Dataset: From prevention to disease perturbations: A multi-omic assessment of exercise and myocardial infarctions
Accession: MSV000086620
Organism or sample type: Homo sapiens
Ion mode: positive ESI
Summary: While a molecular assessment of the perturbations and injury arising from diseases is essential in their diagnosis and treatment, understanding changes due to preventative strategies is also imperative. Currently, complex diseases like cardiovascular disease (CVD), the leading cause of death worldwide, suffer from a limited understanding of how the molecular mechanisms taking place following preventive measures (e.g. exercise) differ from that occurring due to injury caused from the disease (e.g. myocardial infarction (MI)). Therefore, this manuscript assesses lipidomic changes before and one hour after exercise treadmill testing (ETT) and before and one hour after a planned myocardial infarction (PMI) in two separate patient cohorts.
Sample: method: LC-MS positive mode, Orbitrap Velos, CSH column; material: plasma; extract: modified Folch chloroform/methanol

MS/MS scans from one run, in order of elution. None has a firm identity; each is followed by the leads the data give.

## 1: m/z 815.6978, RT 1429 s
184.0732:100.0 C5H15NO4P+
797.5736:13.4
146.9819:9.9
691.5944:8.8
798.5790:6.1
467.0307:4.1
471.0511:4.0
583.3256:3.9
624.1772:3.9
551.2957:3.8
Annotation: Best ion formula, uncertain: C47H96N2O6P+. This scan alone may not settle the call.

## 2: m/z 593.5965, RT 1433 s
310.3106:100.0 C20H40NO+
327.3371:44.5 C20H43N2O+
309.3269:26.9 C20H41N2+
593.5988:2.3 precursor
237.2410:1.5
236.2375:1.0
251.2567:1.0
Annotation: Likely CCCCCCCCCCCCCCCCCC(=O)NCCNC(=O)CCCCCCCCCCCCCCCCC or a close isomer (C38H76N2O2, [M+H]+). Class: Fatty Acyls.
Ranked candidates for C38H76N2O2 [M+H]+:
CCCCCCCCCCCCCCCCCC(=O)NCCNC(=O)CCCCCCCCCCCCCCCCC, p=0.75
something else, p=0.25

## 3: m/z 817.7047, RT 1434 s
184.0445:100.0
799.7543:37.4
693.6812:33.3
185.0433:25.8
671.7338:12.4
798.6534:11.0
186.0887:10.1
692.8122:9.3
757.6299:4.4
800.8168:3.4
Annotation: Best ion formula, uncertain: C47H96N2O6P+. What was isolated is the M+2 isotope of that ion.

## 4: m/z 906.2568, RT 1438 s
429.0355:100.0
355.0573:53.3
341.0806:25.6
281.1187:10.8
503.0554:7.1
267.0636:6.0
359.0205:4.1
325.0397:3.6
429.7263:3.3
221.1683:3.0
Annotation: Reads as siloxane background ion. This scan alone may not settle the call.

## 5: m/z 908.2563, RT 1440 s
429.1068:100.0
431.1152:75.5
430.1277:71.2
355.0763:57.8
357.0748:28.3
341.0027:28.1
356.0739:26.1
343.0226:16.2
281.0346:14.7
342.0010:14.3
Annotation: Reads as siloxane background ion. This scan alone may not settle the call.

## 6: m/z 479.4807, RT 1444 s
479.4823:100.0 precursor
425.4356:53.4 C28H57O2+ (loss of C4H6)
426.4386:12.8
95.0853:12.4 C7H11+
97.1009:11.0 C7H13+
109.1011:10.6 C8H13+
123.1168:7.7 C9H15+
111.1167:7.1 C8H15+
137.1326:4.0 C10H17+
139.1117:3.9 C9H15O+
Annotation: Best ion formula, uncertain: C32H63O2+.

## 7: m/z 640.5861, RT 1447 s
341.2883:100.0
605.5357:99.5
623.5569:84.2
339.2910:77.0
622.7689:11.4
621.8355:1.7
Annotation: Best ion formula, uncertain: C39H78NO5+.

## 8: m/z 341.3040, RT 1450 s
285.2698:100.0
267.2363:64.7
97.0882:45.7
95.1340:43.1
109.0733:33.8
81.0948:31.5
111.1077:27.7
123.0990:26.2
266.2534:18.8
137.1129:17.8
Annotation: Best ion formula, uncertain: C21H41O3+. This scan alone may not settle the call. Some main peaks are unassigned, so the spectrum may be mixed.

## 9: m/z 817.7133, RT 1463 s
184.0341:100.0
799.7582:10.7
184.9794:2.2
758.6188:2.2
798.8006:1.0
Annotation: Best ion formula, uncertain: C47H98N2O6P+. This scan alone may not settle the call. Some main peaks are unassigned, so the spectrum may be mixed.

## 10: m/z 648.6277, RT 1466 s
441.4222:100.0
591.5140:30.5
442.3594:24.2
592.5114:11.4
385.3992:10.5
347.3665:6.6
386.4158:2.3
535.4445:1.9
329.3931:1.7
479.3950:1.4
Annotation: The ion is C42H82NO3+. This scan alone may not settle the call.

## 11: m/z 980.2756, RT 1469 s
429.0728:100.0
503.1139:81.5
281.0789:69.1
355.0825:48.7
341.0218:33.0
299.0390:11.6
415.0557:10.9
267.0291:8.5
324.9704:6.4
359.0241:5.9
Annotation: Reads as siloxane background ion. This scan alone may not settle the call.

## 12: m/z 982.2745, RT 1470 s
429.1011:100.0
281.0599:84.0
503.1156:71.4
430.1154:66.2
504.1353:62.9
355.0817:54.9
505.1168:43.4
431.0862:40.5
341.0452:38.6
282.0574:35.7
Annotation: Reads as siloxane background ion. This scan alone may not settle the call.

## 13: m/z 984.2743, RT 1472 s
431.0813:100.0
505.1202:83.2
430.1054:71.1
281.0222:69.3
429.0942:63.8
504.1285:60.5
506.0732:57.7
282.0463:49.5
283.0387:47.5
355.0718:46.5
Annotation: Reads as siloxane background ion. This scan alone may not settle the call.

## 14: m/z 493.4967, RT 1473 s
493.4984:100.0 precursor
439.4513:49.3 C29H59O2+ (loss of C4H6)
95.0853:13.0 C7H11+
440.4550:12.1
109.1012:10.5 C8H13+
97.1010:10.2 C7H13+
123.1169:6.9 C9H15+
111.1168:6.8 C8H15+
139.1119:4.4 C9H15O+
137.1327:4.1 C10H17+
Annotation: Best ion formula, uncertain: C33H65O2+. This scan alone may not settle the call.

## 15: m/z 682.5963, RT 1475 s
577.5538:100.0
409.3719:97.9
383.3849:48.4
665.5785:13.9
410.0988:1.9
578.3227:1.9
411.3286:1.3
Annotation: Best ion formula, uncertain: C41H80NO6+.

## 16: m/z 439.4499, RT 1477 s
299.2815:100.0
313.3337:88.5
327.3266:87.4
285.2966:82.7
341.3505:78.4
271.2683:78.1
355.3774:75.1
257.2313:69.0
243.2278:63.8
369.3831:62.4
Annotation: Best ion formula, uncertain: C29H59O2+. Some main peaks are unassigned, so the spectrum may be mixed.

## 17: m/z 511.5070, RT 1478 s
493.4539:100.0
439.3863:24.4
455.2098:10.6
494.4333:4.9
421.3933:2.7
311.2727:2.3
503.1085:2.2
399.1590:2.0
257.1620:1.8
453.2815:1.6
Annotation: Best ion formula, uncertain: C33H67O3+. This scan alone may not settle the call. Some main peaks are unassigned, so the spectrum may be mixed.

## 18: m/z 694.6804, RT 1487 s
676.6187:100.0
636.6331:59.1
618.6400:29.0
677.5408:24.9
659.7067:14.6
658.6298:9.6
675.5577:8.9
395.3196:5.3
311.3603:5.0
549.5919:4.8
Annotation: Reads as inorganic or metal-containing ion.

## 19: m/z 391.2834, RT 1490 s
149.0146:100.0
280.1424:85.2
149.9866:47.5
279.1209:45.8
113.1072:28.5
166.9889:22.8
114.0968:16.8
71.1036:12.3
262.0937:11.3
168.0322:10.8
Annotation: Best ion formula, uncertain: C24H39O4+. This scan alone may not settle the call. Some main peaks are unassigned, so the spectrum may be mixed.

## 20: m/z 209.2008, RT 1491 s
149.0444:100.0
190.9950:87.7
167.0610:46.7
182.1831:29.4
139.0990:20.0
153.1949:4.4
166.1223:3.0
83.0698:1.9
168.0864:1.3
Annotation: The ion is C13H25N2+. This scan alone may not settle the call. Some main peaks are unassigned, so the spectrum may be mixed.

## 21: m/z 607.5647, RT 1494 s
607.5656:100.0 precursor
95.0853:31.6 C7H11+
109.1011:24.0 C8H13+
97.1009:16.5 C7H13+
267.2682:15.6 C18H35O+
123.1168:14.9 C9H15+
111.1167:10.4 C8H15+
137.1326:8.0 C10H17+
268.2999:7.1
249.2580:4.7 C18H33+
Annotation: The ion is C39H75O4+. Class: Glycerolipids.

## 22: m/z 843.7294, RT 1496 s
184.0377:100.0 C4H11NO5P+
825.7957:30.7
843.7361:28.3 precursor
825.0755:2.2
587.5981:1.3
807.7820:1.0
Annotation: Tentatively the lipid SM 44:1;O2 (C49H99N2O6P, [M+H]+). This scan alone may not settle the call.

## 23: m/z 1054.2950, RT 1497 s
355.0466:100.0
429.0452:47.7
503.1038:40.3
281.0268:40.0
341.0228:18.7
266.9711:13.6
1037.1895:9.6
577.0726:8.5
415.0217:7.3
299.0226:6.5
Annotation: Reads as siloxane background ion. This scan alone may not settle the call.

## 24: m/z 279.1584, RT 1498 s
149.0233:100.0 C8H5O3+
Annotation: Ion C16H23O4+, likely [M+H]+ of C16H22O4; structure open. Class: Benzene and substituted derivatives. This scan alone may not settle the call.
Ranked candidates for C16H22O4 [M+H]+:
Dibutyl phthalate, CCCCOC(=O)c1ccccc1C(=O)OCCCC, p=0.25
Diisobutyl phthalate, CC(C)COC(=O)c1ccccc1C(=O)OCC(C)C, p=0.06
Octyl hydrogen phthalate, CCCCCCCCOC(=O)c1ccccc1C(=O)O, p=0.05
something else, p=0.64

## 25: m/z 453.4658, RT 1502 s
453.4663:100.0 precursor
103.0752:52.0 C5H11O2+
135.1169:35.6 C10H15+
149.1324:35.5 C11H17+
97.1009:34.4 C7H13+
139.1117:30.9 C9H15O+
121.1010:27.2 C9H13+
95.0852:27.0 C7H11+
125.0961:25.4 C8H13O+
153.1274:25.0 C10H17O+
Annotation: [M+H]+ of C30H60O2; a weak lead is methyl nonacosanoate, CCCCCCCCCCCCCCCCCCCCCCCCCCCCC(=O)OC or something close to it. Class: Fatty Acyls.
Ranked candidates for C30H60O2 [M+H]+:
methyl nonacosanoate, CCCCCCCCCCCCCCCCCCCCCCCCCCCCC(=O)OC, p=0.37
ethyl octacosanoate, CCCCCCCCCCCCCCCCCCCCCCCCCCCC(=O)OCC, p=0.06
Octyl docosanoate, CCCCCCCCCCCCCCCCCCCCCC(=O)OCCCCCCCC, p=0.04
something else, p=0.53

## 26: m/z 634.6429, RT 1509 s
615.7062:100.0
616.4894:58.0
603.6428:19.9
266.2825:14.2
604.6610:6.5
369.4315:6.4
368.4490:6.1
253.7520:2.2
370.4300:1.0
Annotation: Reads as inorganic or metal-containing ion.

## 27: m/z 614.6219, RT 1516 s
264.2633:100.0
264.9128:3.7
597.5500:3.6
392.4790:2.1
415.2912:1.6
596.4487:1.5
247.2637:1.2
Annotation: Best ion formula, uncertain: C42H80NO+. This scan alone may not settle the call. Some main peaks are unassigned, so the spectrum may be mixed.

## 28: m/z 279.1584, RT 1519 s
149.0232:100.0 C8H5O3+
Annotation: Ion C16H23O4+, likely [M+H]+ of C16H22O4; structure open. Class: Benzene and substituted derivatives. This scan alone may not settle the call.
Ranked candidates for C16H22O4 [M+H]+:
Dibutyl phthalate, CCCCOC(=O)c1ccccc1C(=O)OCCCC, p=0.29
Diisobutyl phthalate, CC(C)COC(=O)c1ccccc1C(=O)OCC(C)C, p=0.04
Octyl hydrogen phthalate, CCCCCCCCOC(=O)c1ccccc1C(=O)O, p=0.04
something else, p=0.63

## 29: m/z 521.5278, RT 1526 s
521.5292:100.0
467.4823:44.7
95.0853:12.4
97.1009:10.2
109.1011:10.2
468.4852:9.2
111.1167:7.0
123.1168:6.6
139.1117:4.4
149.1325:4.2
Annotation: Tentative formulas, best first: C35H69O2+ (94% of fragment height). Assuming C35H69O2+: assigned ions: 467.4823 C31H63O2+, 149.1325 C11H17+, 139.1117 C9H15O+, 123.1168 C9H15+, 111.1167 C8H15+, 109.1011 C8H13+, 97.1009 C7H13+, 95.0853 C7H11+.

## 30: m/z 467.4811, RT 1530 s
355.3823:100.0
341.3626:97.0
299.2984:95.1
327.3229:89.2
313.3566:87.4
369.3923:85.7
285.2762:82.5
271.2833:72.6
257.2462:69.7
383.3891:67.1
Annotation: Best ion formula, uncertain: C31H63O2+. This scan alone may not settle the call. Some main peaks are unassigned, so the spectrum may be mixed.

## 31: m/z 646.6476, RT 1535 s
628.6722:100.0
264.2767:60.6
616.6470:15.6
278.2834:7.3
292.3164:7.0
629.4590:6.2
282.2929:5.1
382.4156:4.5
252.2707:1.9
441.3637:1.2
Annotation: The ion is C43H84NO2+. This scan alone may not settle the call. Some main peaks are unassigned, so the spectrum may be mixed.

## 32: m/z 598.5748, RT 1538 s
423.4054:100.0
213.1647:45.8 C16H21+
437.4273:27.2
581.3502:15.5
409.3710:12.8
395.3631:10.5
199.1412:10.1
451.4457:9.0
227.1338:6.8
241.1943:5.9 C18H25+
Annotation: Best ion formula, uncertain: C37H76NO4+.

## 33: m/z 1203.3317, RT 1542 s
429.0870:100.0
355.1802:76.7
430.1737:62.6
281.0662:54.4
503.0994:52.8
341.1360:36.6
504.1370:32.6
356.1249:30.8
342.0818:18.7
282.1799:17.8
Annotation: Reads as siloxane background ion. This scan alone may not settle the call.

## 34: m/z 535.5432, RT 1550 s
535.5447:100.0 precursor
481.4977:45.1 C32H65O2+ (loss of C4H6)
95.0853:13.5 C7H11+
482.5015:11.5
97.1009:11.4 C7H13+
109.1011:10.9 C8H13+
123.1168:7.7 C9H15+
111.1167:7.2 C8H15+
139.1118:4.7 C9H15O+
153.1274:4.4 C10H17O+
Annotation: Best ion formula, uncertain: C36H71O2+. This scan alone may not settle the call.
Ranked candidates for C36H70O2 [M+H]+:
octadecyl octadec-10-enoate, CCCCCCCC=CCCCCCCCCC(=O)OCCCCCCCCCCCCCCCCCC, p=0.04
tetradecyl (Z)-docos-13-enoate, CCCCCCCCC=CCCCCCCCCCCCC(=O)OCCCCCCCCCCCCCC, p=0.03
[(Z)-docos-13-enyl] tetradecanoate, CCCCCCCCC=CCCCCCCCCCCCCOC(=O)CCCCCCCCCCCCC, p=0.03
something else, p=0.90
